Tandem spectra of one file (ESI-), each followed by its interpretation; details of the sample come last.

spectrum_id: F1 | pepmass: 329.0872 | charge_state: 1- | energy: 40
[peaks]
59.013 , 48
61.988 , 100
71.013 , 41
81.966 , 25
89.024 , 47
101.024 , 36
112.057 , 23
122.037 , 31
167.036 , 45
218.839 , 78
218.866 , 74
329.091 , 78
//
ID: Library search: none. Formula: undetermined. tR 3.4 min.

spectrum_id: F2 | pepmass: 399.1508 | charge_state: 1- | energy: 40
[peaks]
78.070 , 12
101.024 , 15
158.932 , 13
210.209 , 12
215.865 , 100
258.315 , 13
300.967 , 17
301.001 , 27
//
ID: Tentative composition C15H27O12-. This scan alone may not settle the call. Some main peaks are unassigned, so the spectrum may be mixed. tR 3.4 min.

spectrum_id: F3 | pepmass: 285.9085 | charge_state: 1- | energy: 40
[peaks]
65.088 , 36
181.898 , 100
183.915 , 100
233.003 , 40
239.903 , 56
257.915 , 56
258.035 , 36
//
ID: Reads as inorganic or metal-containing ion. Estimated probability 0.80. tR 3.4 min.

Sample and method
Source: Triticum aestivum
Acquired on: Thermo Q Exactive HF-X Orbitrap
Study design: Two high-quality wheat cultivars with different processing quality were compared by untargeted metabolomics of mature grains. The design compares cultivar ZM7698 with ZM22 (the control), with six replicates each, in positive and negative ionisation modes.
This injection: strain: Zhoumai 22; material: grain; method: negative polarity, C18; extract: 80% methanol; cultivar: ZM22
Project: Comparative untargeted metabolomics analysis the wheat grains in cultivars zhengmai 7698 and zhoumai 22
